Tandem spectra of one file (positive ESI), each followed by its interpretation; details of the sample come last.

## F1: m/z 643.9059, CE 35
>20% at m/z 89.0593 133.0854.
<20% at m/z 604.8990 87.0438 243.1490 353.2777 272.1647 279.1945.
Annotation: Formula: undetermined. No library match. The spectrum may be mixed. RT 73 s.

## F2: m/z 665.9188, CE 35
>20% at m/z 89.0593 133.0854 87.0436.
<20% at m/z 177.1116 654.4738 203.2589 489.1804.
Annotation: Formula: undetermined. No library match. The spectrum may be mixed. RT 73 s.

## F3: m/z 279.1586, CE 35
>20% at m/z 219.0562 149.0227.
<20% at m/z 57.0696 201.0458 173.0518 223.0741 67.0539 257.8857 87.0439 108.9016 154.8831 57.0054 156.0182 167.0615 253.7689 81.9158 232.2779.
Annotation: Composition C16H23O4+; not identified further. The spectrum may be mixed. RT 73 s.

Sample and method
Species: Homo sapiens
Mass spectrometer: Obitrap ID-X Tribrid
Study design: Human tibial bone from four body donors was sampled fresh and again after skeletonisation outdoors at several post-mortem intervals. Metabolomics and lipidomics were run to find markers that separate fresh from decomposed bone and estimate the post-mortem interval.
Sample: method: HILIC, positive ESI, metabolomics; material: tibial bone; clinical group: deceased body donor; time: 2-10 days (fresh, pre-placement); decomposition stage: Fresh
Project: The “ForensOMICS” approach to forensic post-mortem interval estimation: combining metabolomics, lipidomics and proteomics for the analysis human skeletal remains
